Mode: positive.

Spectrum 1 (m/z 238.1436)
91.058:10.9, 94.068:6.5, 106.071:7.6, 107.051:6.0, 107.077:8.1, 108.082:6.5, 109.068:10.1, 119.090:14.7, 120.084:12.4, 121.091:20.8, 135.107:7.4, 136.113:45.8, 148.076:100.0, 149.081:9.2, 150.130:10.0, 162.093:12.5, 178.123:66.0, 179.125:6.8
Neutral losses: C2H4O2 to 178.123. Observed at 5.2 min.

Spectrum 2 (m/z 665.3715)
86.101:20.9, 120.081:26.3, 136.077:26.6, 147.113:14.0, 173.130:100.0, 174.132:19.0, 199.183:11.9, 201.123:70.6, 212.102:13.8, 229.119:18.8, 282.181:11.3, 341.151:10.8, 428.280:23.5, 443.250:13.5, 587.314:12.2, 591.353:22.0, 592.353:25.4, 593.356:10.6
By mass alone: 120.081 C8H10N+. Observed at 4.5 min.

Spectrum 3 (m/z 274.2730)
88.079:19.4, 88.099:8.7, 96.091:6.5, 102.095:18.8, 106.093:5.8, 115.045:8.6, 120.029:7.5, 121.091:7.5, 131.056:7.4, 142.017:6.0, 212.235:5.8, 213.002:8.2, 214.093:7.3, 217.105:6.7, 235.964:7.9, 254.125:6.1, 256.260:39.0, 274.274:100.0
Composition C16H36NO2+; not identified further. Observed at 5.6 min.

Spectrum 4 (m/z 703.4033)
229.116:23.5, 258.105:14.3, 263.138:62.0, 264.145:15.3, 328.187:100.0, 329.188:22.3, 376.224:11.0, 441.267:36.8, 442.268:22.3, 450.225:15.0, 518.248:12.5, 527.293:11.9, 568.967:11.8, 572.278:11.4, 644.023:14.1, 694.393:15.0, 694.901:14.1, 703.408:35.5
Ion formula probably C32H59N6O9S+. Estimated probability 0.55. Observed at 4.4 min.
Fragment ions: 229.116: C8H15N5O3+•; 263.138: C14H19N2O3+; 328.187: C15H26N3O5+; 442.268: C17H40N5O6S+; 518.248: C23H40N3O8S+ loss of C9H19N3O; 572.278: C27H44N2O9S+•; 703.408: precursor
Structure candidates for C32H58N6O9S [M+H]+, most likely first: CSCCC(NC(=O)C(CC(C)C)NC(=O)C(CC(C)C)NC(=O)C(NC(=O)C(CCC(=O)O)NC(=O)C(N)C(C)C)C(C)C)C(=O)O (in silico) (0.11); none of these (0.89)

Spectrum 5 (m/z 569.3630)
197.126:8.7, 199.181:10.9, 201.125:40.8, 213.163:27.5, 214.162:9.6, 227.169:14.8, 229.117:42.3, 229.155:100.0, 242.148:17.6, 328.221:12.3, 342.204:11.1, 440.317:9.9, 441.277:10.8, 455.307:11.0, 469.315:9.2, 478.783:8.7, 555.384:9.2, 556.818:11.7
C27H49N6O7+; most likely C27H48N6O7 as [M+H]+. No structure assigned. Class: Polypeptides. A better scan would help confirm this. Estimated probability 0.84. Observed at 4.5 min.
Fragment ions: 199.181: C11H23N2O+; 201.125: C12H15N3+•; 213.163: C16H21+; 229.117: C10H17N2O4+; 229.155: C11H21N2O3+; 328.221: C16H30N3O4+; 455.307: C22H41N5O5+•

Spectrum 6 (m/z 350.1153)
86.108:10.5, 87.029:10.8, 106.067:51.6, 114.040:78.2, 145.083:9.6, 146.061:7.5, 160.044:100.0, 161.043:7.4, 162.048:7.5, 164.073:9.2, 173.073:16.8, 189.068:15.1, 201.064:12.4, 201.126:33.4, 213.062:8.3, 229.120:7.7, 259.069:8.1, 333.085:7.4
Composition C16H20N3O4S+; not identified further. A better scan would help confirm this. Some main peaks are unassigned, so the spectrum may be mixed. Observed at 4.3 min.

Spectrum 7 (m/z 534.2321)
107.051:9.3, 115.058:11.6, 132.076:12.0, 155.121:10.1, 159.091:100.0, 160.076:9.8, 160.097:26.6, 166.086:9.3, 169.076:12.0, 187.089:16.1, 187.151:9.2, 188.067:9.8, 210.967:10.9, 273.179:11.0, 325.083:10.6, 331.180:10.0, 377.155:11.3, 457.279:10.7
Ion formula probably C28H32N5O6+. A better scan would help confirm this. Estimated probability 0.70. Observed at 4.3 min.
Fragment ions: 132.076: C4H10N3O2+; 159.091: C10H11N2+; 160.076: C10H10NO+; 160.097: C7H14NO3+; 166.086: C9H12NO2+; 169.076: C11H9N2+; 325.083: C17H13N2O5+; 331.180: C22H23N2O+

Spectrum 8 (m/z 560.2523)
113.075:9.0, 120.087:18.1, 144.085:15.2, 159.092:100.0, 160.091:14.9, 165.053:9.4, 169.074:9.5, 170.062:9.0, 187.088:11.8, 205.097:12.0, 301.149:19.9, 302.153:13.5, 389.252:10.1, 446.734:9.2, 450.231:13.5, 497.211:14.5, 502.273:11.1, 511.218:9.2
Ion formula probably C27H38N5O6S+. Estimated probability 0.53. Observed at 4.5 min.
Fragment ions: 159.092: C10H11N2+; 165.053: C9H9O3+; 205.097: C11H13N2O2+

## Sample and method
Sample origin: Homo sapiens
Acquired on: maXis
Preparation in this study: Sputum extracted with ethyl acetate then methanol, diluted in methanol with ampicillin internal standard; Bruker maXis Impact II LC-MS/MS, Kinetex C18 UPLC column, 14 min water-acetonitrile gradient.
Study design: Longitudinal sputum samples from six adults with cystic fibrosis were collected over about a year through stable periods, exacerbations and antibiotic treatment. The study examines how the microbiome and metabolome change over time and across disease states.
Clinical group: cystic fibrosis
Method: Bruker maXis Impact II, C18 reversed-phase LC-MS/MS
Extract: ethyl acetate and methanol
Material: sputum
Study: Longitudinal CF Sputum Samples
